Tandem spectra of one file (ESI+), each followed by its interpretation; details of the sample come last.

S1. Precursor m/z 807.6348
strong (>30%): 146.9868 184.0770 [C12H10NO+]
medium (5-30%): 185.0819 186.0820 603.5397 624.5645 625.4821 625.5212 625.5773 748.4982 748.5565 [C44H79NO6P+ loss of C3H9N]
weak (<5%): 200.9422 750.5666
Result: A weak lead: SM 42:5;O2, C47H87N2O6P, [M+H]+. This scan alone may not settle the call. Confidence 0.68. Retention 484 s.

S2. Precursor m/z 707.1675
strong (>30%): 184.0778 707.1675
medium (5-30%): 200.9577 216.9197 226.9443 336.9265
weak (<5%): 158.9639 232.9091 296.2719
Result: Likely siloxane background ion. This scan alone may not settle the call. Confidence 0.93. Retention 512 s.

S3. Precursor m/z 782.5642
strong (>30%): 184.0768 [C12H10NO+]
medium (5-30%): 146.9842 [C4H4O4P+] 158.9558 158.9734 175.0275 177.0571 185.0851 200.9549 216.9143 218.9229 226.9531 270.9804 345.0096 577.4839 [C36H65O5+] 577.5301 598.5129 598.5605 599.5063 [C39H67O4+]
Result: Ion C44H81NO8P+, likely [M+H]+ of C44H80NO8P; structure open. Likely class: Glycerophospholipids. Confidence 0.76. Retention 543 s.

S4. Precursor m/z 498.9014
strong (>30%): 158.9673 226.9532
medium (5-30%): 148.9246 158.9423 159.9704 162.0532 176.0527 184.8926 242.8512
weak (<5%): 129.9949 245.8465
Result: Likely inorganic or metal-containing ion. This scan alone may not settle the call. Confidence 0.78. Retention 549 s.

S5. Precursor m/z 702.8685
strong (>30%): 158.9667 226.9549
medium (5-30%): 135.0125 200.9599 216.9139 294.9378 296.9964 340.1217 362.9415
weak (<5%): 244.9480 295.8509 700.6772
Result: Reads as salt cluster ion (C10O10F15Na6+). Confidence 0.64. Retention 551 s.

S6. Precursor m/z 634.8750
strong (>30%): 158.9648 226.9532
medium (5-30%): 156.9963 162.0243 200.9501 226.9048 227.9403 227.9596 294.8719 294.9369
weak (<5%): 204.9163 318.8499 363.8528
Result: Likely inorganic or metal-containing ion. Confidence 0.80. Retention 553 s.

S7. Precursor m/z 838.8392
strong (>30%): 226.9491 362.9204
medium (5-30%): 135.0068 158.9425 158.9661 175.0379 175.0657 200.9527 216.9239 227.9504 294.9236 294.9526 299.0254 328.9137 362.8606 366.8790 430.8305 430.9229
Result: Reads as salt cluster ion (C12H8O20F6Na11+). This scan alone may not settle the call. Confidence 0.88. Retention 557 s.

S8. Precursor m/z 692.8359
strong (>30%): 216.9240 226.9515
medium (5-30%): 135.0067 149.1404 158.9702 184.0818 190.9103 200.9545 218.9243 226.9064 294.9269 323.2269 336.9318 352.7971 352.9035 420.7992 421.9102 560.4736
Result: Likely inorganic or metal-containing ion. Confidence 0.80. Retention 560 s.

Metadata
Source given for the study: animalia
Mass spectrometer: maXis
Preparation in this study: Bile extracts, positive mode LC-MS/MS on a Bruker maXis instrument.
Run details: material: gallbladder; method: positive mode LC-MS/MS, maXis
Project: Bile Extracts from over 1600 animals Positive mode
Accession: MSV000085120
